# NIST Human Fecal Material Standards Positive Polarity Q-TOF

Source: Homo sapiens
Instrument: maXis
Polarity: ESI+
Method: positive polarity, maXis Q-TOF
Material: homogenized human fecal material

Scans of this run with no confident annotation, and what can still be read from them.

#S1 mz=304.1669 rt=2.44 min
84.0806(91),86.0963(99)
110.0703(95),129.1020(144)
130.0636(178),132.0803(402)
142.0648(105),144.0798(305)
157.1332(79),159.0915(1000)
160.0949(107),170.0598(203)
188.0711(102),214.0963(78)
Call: [M+H]+ of C16H21N3O3; probably tryptophylvaline, CC(C)C(NC(=O)C(N)Cc1c[nH]c2ccccc12)C(=O)O or a near isomer. Likely class: Carboxylic acids and derivatives.
Peak formulas, by exact mass: m/z 84.0806 C5H10N+; m/z 86.0963 C5H12N+; m/z 110.0703 C5H8N3+; m/z 129.1020 C6H13N2O+; m/z 132.0803 C9H10N+; m/z 142.0648 C10H8N+; m/z 144.0798 C10H10N+; m/z 157.1332 C8H17N2O+; m/z 159.0915 C10H11N2+; m/z 170.0598 C11H8NO+; m/z 188.0711 C11H10NO2+; m/z 214.0963 C12H12N3O+
Candidates for C16H21N3O3 [M+H]+, with the chance of each: tryptophylvaline, CC(C)C(NC(=O)C(N)Cc1c[nH]c2ccccc12)C(=O)O, p=72%; something else, p=28%

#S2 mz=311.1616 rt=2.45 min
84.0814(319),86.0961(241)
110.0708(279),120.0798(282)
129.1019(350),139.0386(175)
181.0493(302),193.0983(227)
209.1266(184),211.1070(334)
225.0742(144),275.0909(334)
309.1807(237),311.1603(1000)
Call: Ion formula probably C15H23N2O5+. The call may need more than this one scan.
Peak formulas, by exact mass: m/z 84.0814 C5H10N+; m/z 86.0961 C5H12N+; m/z 129.1019 C6H13N2O+; m/z 139.0386 C7H7O3+; m/z 181.0493 C9H9O4+; m/z 209.1266 C11H17N2O2+; m/z 211.1070 C10H15N2O3+; m/z 225.0742 C11H13O5+; m/z 311.1603 precursor

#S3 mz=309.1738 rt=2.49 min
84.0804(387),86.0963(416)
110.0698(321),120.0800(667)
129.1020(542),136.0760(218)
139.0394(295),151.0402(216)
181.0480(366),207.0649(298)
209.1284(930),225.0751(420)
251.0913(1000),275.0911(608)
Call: Low-mass fragments fit 136.0760 C8H10NO+, 86.0963 C5H12N+, 84.0804 C5H10N+.

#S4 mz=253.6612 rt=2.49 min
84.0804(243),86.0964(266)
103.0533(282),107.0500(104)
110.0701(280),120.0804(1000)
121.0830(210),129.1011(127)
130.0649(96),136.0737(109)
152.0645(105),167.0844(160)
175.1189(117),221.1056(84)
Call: Unassigned.

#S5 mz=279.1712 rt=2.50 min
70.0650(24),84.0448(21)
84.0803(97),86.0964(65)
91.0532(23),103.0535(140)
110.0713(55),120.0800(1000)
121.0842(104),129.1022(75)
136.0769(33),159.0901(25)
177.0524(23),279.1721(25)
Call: Tentatively 2-[[(2S)-2-amino-3-phenylpropanoyl]amino]hexanoic acid, CCCCC(NC(=O)C(N)Cc1ccccc1)C(=O)O or a related isomer (C15H22N2O3, [M+H]+).
Peak formulas, by exact mass: m/z 84.0803 C5H10N+; m/z 86.0964 C5H12N+; m/z 103.0535 C8H7+; m/z 129.1022 C6H13N2O+; m/z 279.1721 precursor

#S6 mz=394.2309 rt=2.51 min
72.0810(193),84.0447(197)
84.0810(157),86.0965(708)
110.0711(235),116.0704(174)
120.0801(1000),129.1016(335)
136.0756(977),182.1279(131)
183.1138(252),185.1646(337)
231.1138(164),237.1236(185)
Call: C20H32N3O5+; most likely C20H31N3O5 as [M+H]+. No structure assigned.
Peak formulas, by exact mass: m/z 72.0810 C4H10N+; m/z 84.0447 C4H6NO+; m/z 84.0810 C5H10N+; m/z 86.0965 C5H12N+; m/z 110.0711 C5H8N3+; m/z 116.0704 C5H10NO2+; m/z 129.1016 C6H13N2O+; m/z 136.0756 C8H10NO+; m/z 182.1279 C9H16N3O+; m/z 185.1646 C10H21N2O+; m/z 237.1236 C12H17N2O3+

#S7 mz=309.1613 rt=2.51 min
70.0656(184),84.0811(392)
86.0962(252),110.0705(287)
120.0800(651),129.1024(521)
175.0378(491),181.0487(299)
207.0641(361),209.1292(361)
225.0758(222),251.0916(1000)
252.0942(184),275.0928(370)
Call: Low-mass fragments fit 129.1024 C6H13N2O+, 86.0962 C5H12N+, 84.0811 C5H10N+, 70.0656 C4H8N+. Ranked ion formulas (unconfirmed): C19H21N2O2+ (score 0.25, explains 48%).

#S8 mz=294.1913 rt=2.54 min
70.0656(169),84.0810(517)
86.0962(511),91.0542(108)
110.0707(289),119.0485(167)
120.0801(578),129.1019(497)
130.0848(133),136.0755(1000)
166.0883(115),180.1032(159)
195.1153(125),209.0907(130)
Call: Low-mass fragments fit 91.0542 C7H7+, 86.0962 C5H12N+, 84.0810 C5H10N+, 70.0656 C4H8N+. Ranked ion formulas (unconfirmed): C13H28NO6+ (score 0.35, explains 54%).

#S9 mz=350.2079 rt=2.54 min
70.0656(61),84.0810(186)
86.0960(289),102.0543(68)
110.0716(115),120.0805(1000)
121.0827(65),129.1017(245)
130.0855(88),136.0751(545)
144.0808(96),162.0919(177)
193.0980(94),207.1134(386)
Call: Ion formula probably C18H28N3O4+.
Peak formulas, by exact mass: m/z 70.0656 C4H8N+; m/z 84.0810 C5H10N+; m/z 86.0960 C5H12N+; m/z 102.0543 C4H8NO2+; m/z 110.0716 C5H8N3+; m/z 129.1017 C6H13N2O+; m/z 130.0855 C6H12NO2+; m/z 136.0751 C8H10NO+; m/z 144.0808 C10H10N+; m/z 162.0919 C10H12NO+; m/z 207.1134 C11H15N2O2+

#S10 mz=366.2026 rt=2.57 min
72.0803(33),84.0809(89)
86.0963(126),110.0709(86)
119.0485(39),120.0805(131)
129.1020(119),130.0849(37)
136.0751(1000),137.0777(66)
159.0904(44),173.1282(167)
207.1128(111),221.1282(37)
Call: C18H28N3O5+; most likely C18H27N3O5 as [M+H]+. No structure assigned.
Peak formulas, by exact mass: m/z 84.0809 C5H10N+; m/z 86.0963 C5H12N+; m/z 110.0709 C5H8N3+; m/z 129.1020 C6H13N2O+; m/z 136.0751 C8H10NO+; m/z 159.0904 C10H11N2+; m/z 173.1282 C8H17N2O2+; m/z 207.1128 C11H15N2O2+
Candidates for C18H27N3O5 [M+H]+, with the chance of each: Ala-Tyr-Leu, CC(C)CC(NC(=O)C(Cc1ccc(O)cc1)NC(=O)C(C)N)C(=O)O, p=5%; Ala-Tyr-Ile, CCC(C)C(NC(=O)C(Cc1ccc(O)cc1)NC(=O)C(C)N)C(=O)O, p=4%; Tyr-Ala-Leu, CC(C)CC(NC(=O)C(C)NC(=O)C(N)Cc1ccc(O)cc1)C(=O)O, p=4%; something else, p=87%

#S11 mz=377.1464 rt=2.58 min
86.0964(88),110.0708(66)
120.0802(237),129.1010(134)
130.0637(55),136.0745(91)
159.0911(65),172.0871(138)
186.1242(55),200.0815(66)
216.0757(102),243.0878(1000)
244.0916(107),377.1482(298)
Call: [M+H]+ of C17H20N4O6; best candidate, uncertain: Riboflavin, Cc1cc2nc3c(=O)[nH]c(=O)nc-3n(CC(O)C(O)C(O)CO)c2cc1C. Likely class: Pteridines and derivatives.
Peak formulas, by exact mass: m/z 86.0964 C5H12N+; m/z 110.0708 C5H8N3+; m/z 129.1010 C6H13N2O+; m/z 130.0637 C9H8N+; m/z 136.0745 C8H10NO+; m/z 159.0911 C10H11N2+; m/z 172.0871 C10H10N3+; m/z 200.0815 C11H10N3O+; m/z 216.0757 C11H10N3O2+; m/z 243.0878 C12H11N4O2+; m/z 377.1482 precursor
Candidates for C17H20N4O6 [M+H]+, with the chance of each: Riboflavin, Cc1cc2nc3c(=O)[nH]c(=O)nc-3n(CC(O)C(O)C(O)CO)c2cc1C, p=61%; Cc1cc2nc3[nH]c(=O)n(CC(O)C(O)C(O)CO)c(=O)c3nc2cc1C, p=9%; Cc1cc2nc(-c3nnco3)c(=O)n(CC(O)C(O)C(O)CO)c2cc1C, p=8%; Cc1cccc2c1nc1c(=O)n(C)c(=O)nc-1n2CC(O)C(O)C(O)CO, p=6%; something else, p=16%

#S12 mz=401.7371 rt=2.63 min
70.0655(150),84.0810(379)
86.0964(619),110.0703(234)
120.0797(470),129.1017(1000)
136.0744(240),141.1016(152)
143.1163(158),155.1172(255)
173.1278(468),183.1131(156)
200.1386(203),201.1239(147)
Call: Low-mass fragments fit 110.0703 C5H8N3+, 86.0964 C5H12N+, 84.0810 C5H10N+, 70.0655 C4H8N+.

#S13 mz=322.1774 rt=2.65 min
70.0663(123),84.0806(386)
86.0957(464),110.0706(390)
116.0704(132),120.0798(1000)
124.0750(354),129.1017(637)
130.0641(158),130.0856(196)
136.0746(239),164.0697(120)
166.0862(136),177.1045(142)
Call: C16H24N3O4+; most likely C16H23N3O4 as [M+H]+. No structure assigned.
Peak formulas, by exact mass: m/z 84.0806 C5H10N+; m/z 86.0957 C5H12N+; m/z 110.0706 C5H8N3+; m/z 116.0704 C5H10NO2+; m/z 124.0750 C7H10NO+; m/z 129.1017 C6H13N2O+; m/z 130.0641 C9H8N+; m/z 130.0856 C6H12NO2+; m/z 136.0746 C8H10NO+; m/z 164.0697 C9H10NO2+; m/z 166.0862 C9H12NO2+

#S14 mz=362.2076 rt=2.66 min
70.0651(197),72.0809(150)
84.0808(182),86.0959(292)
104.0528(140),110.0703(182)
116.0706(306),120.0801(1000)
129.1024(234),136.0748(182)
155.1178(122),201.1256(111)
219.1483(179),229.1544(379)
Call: Ion formula probably C19H28N3O4+. The call may need more than this one scan.
Peak formulas, by exact mass: m/z 70.0651 C4H8N+; m/z 72.0809 C4H10N+; m/z 84.0808 C5H10N+; m/z 86.0959 C5H12N+; m/z 110.0703 C5H8N3+; m/z 116.0706 C5H10NO2+; m/z 129.1024 C6H13N2O+; m/z 136.0748 C8H10NO+; m/z 155.1178 C8H15N2O+; m/z 219.1483 C13H19N2O+; m/z 229.1544 C11H21N2O3+
Candidates for C19H27N3O4 [M+H]+, with the chance of each: Val-Phe-Pro, CC(C)C(N)C(=O)NC(Cc1ccccc1)C(=O)N1CCCC1C(=O)O, p=30%; something else, p=70%

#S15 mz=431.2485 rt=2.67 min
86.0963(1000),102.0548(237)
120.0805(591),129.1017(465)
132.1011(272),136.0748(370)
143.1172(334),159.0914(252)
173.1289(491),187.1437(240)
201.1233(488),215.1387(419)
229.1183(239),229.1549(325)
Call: C19H35N4O7+; most likely C19H34N4O7 as [M+H]+. No structure assigned.
Peak formulas, by exact mass: m/z 86.0963 C5H12N+; m/z 102.0548 C4H8NO2+; m/z 129.1017 C6H13N2O+; m/z 132.1011 C6H14NO2+; m/z 136.0748 C8H10NO+; m/z 143.1172 C7H15N2O+; m/z 159.0914 C10H11N2+; m/z 173.1289 C8H17N2O2+; m/z 187.1437 C9H19N2O2+; m/z 201.1233 C9H17N2O3+; m/z 215.1387 C10H19N2O3+; m/z 229.1183 C10H17N2O4+; m/z 229.1549 C11H21N2O3+

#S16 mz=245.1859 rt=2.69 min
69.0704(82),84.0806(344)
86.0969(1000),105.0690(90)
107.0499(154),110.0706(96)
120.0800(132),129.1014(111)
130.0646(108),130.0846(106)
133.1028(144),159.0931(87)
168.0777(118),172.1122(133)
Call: C12H25N2O3+; most likely C12H24N2O3 as [M+H]+. No structure assigned.
Peak formulas, by exact mass: m/z 69.0704 C5H9+; m/z 84.0806 C5H10N+; m/z 86.0969 C5H12N+; m/z 105.0690 C8H9+; m/z 129.1014 C6H13N2O+; m/z 130.0646 C9H8N+

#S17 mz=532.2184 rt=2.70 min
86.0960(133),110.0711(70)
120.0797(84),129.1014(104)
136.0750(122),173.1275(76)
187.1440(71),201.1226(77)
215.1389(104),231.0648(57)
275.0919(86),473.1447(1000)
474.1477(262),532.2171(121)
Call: Mass differences fit C3H9N to 473.1447. Low-mass fragments fit 86.0960 C5H12N+.

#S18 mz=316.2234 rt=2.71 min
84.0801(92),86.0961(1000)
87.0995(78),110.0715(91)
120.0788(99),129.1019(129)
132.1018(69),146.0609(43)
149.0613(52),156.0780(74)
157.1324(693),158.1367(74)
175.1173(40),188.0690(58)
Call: Tentatively Ala-Leu-Ile, CCC(C)C(NC(=O)C(CC(C)C)NC(=O)C(C)N)C(=O)O or a related isomer (C15H29N3O4, [M+H]+).
Peak formulas, by exact mass: m/z 84.0801 C5H10N+; m/z 86.0961 C5H12N+; m/z 110.0715 C5H8N3+; m/z 129.1019 C6H13N2O+; m/z 132.1018 C6H14NO2+; m/z 157.1324 C8H17N2O+

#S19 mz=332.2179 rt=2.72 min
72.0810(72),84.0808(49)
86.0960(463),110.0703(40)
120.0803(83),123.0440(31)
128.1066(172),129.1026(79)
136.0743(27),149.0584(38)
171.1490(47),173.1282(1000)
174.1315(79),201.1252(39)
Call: Tentatively Ser-Ile-Leu, CCC(C)C(NC(=O)C(N)CO)C(=O)NC(CC(C)C)C(=O)O or a related isomer (C15H29N3O5, [M+H]+). Likely class: Carboxylic acids and derivatives.
Peak formulas, by exact mass: m/z 72.0810 C4H10N+; m/z 84.0808 C5H10N+; m/z 86.0960 C5H12N+; m/z 128.1066 C7H14NO+; m/z 129.1026 C6H13N2O+; m/z 171.1490 C9H19N2O+; m/z 173.1282 C8H17N2O2+
Candidates for C15H29N3O5 [M+H]+, with the chance of each: Ser-Ile-Ile, CCC(C)C(NC(=O)C(NC(=O)C(N)CO)C(C)CC)C(=O)O, p=16%; Ser-Ile-Leu, CCC(C)C(NC(=O)C(N)CO)C(=O)NC(CC(C)C)C(=O)O, p=10%; Ser-Leu-Leu, CC(C)CC(NC(=O)C(CC(C)C)NC(=O)C(N)CO)C(=O)O, p=4%; Ser-Leu-Ile, CCC(C)C(NC(=O)C(CC(C)C)NC(=O)C(N)CO)C(=O)O, p=4%; something else, p=66%

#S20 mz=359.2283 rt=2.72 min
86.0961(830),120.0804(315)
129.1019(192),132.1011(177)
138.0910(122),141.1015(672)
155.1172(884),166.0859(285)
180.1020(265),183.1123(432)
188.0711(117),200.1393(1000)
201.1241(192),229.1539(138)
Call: Tentatively Asn-Leu-Ile, CCC(C)C(NC(=O)C(CC(C)C)NC(=O)C(N)CC(N)=O)C(=O)O or a related isomer (C16H30N4O5, [M+H]+).
Peak formulas, by exact mass: m/z 86.0961 C5H12N+; m/z 129.1019 C6H13N2O+; m/z 132.1011 C6H14NO2+; m/z 138.0910 C8H12NO+; m/z 141.1015 C7H13N2O+; m/z 155.1172 C8H15N2O+; m/z 166.0859 C9H12NO2+; m/z 180.1020 C10H14NO2+; m/z 183.1123 C9H15N2O2+; m/z 188.0711 C11H10NO2+; m/z 200.1393 C9H18N3O2+; m/z 229.1539 C11H21N2O3+

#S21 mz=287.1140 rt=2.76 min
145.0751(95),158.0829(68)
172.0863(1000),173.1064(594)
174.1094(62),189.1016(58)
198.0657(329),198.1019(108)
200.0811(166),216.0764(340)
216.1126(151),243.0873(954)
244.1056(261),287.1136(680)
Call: [M+H]+ of C14H14N4O3, probably 10-(2-hydroxyethyl)-7,8-dimethylbenzo[g]pteridine-2,4-dione, Cc1cc2nc3c(=O)[nH]c(=O)nc-3n(CCO)c2cc1C.
Peak formulas, by exact mass: m/z 145.0751 C9H9N2+; m/z 172.0863 C10H10N3+; m/z 173.1064 C11H13N2+; m/z 189.1016 C11H13N2O+; m/z 198.0657 C11H8N3O+; m/z 198.1019 C12H12N3+; m/z 200.0811 C11H10N3O+; m/z 216.0764 C11H10N3O2+; m/z 216.1126 C12H14N3O+; m/z 243.0873 C12H11N4O2+; m/z 244.1056 C13H14N3O2+; m/z 287.1136 precursor
Candidates for C14H14N4O3 [M+H]+, with the chance of each: 10-(2-hydroxyethyl)-7,8-dimethylbenzo[g]pteridine-2,4-dione, Cc1cc2nc3c(=O)[nH]c(=O)nc-3n(CCO)c2cc1C, p=77%; something else, p=23%

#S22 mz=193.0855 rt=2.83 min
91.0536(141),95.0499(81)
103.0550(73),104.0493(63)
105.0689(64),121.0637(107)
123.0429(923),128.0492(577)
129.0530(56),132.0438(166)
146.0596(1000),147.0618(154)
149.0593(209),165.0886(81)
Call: Ion formula probably C11H13O3+. Another ion of the same compound would help confirm this. Some main peaks are unassigned, so the spectrum may be mixed.

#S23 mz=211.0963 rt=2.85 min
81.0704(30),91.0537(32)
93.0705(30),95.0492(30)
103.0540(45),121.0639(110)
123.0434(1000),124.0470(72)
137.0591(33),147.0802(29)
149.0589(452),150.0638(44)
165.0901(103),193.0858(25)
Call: [M+H]+ of C11H14O4; best candidate, uncertain: O=C(O)CCCCc1cc(O)cc(O)c1.
Peak formulas, by exact mass: m/z 103.0540 C8H7+; m/z 121.0639 C8H9O+; m/z 123.0434 C7H7O2+; m/z 149.0589 C9H9O2+; m/z 165.0901 C10H13O2+
Candidates for C11H14O4 [M+H]+, with the chance of each: O=C(O)CCCCc1cc(O)cc(O)c1, p=59%; 5-34DiHydroxyPhenylValeric acid, O=C(O)CCCCc1ccc(O)c(O)c1, p=6%; something else, p=35%

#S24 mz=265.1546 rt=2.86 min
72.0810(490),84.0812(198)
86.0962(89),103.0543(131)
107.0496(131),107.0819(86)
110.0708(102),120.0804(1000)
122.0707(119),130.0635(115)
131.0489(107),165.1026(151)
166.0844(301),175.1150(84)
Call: Tentatively Valylphenylalanine, CC(C)C(N)C(=O)NC(Cc1ccccc1)C(=O)O or a related isomer (C14H20N2O3, [M+H]+).
Peak formulas, by exact mass: m/z 72.0810 C4H10N+; m/z 84.0812 C5H10N+; m/z 86.0962 C5H12N+; m/z 103.0543 C8H7+; m/z 107.0496 C7H7O+; m/z 107.0819 C3H11N2O2+; m/z 131.0489 C9H7O+; m/z 165.1026 C9H13N2O+
Candidates for C14H20N2O3 [M+H]+, with the chance of each: Valylphenylalanine, CC(C)C(N)C(=O)NC(Cc1ccccc1)C(=O)O, p=42%; Phenamide, CC(C)(N)CC(=O)NC(Cc1ccccc1)C(=O)O, p=3%; something else, p=55%

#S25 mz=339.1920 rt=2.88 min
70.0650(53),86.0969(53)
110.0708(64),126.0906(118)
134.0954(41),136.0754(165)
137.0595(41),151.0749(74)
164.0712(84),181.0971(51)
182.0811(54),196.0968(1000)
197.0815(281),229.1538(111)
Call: Low-mass fragments fit 86.0969 C5H12N+, 70.0650 C4H8N+.

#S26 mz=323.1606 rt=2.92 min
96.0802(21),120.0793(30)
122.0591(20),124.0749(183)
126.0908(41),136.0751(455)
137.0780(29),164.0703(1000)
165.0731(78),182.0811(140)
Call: Ion formula probably C16H23N2O5+.
Peak formulas, by exact mass: m/z 124.0749 C7H10NO+; m/z 126.0908 C7H12NO+; m/z 136.0751 C8H10NO+; m/z 164.0703 C9H10NO2+; m/z 182.0811 C9H12NO3+

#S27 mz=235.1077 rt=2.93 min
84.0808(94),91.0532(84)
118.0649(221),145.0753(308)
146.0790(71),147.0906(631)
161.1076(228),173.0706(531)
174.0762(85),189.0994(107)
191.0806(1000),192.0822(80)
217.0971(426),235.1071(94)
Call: [M+H]+ of C12H14N2O3; best candidate, uncertain: 4-(2-hydroxyethyl)-6,7-dimethyl-1H-quinoxaline-2,3-dione, Cc1cc2[nH]c(=O)c(=O)n(CCO)c2cc1C.
Peak formulas, by exact mass: m/z 84.0808 C5H10N+; m/z 91.0532 C7H7+; m/z 118.0649 C8H8N+; m/z 145.0753 C9H9N2+; m/z 147.0906 C9H11N2+; m/z 161.1076 C10H13N2+; m/z 173.0706 C10H9N2O+; m/z 191.0806 C10H11N2O2+; m/z 217.0971 C12H13N2O2+; m/z 235.1071 precursor
Candidates for C12H14N2O3 [M+H]+, with the chance of each: 4-(2-hydroxyethyl)-6,7-dimethyl-1H-quinoxaline-2,3-dione, Cc1cc2[nH]c(=O)c(=O)n(CCO)c2cc1C, p=57%; something else, p=43%

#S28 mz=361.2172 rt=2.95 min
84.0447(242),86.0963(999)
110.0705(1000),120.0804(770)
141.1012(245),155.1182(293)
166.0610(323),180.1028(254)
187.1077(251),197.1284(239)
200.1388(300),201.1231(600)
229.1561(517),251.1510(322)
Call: Low-mass fragments fit 155.1182 C8H15N2O+, 110.0705 C5H8N3+, 86.0963 C5H12N+, 84.0447 C4H6NO+.

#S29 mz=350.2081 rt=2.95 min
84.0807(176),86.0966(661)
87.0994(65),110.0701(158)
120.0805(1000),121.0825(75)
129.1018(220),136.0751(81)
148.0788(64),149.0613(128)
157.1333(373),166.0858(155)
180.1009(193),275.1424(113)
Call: Tentatively Ala-Leu-Phe, CC(C)CC(NC(=O)C(C)N)C(=O)NC(Cc1ccccc1)C(=O)O or a related isomer (C18H27N3O4, [M+H]+).
Peak formulas, by exact mass: m/z 84.0807 C5H10N+; m/z 86.0966 C5H12N+; m/z 110.0701 C5H8N3+; m/z 129.1018 C6H13N2O+; m/z 136.0751 C8H10NO+; m/z 157.1333 C8H17N2O+; m/z 166.0858 C9H12NO2+; m/z 180.1009 C10H14NO2+
Candidates for C18H27N3O4 [M+H]+, with the chance of each: Ala-Leu-Phe, CC(C)CC(NC(=O)C(C)N)C(=O)NC(Cc1ccccc1)C(=O)O, p=4%; Leu-Ala-Phe, CC(C)CC(N)C(=O)NC(C)C(=O)NC(Cc1ccccc1)C(=O)O, p=4%; Ala-Phe-Leu, CC(C)CC(NC(=O)C(Cc1ccccc1)NC(=O)C(C)N)C(=O)O, p=3%; something else, p=89%
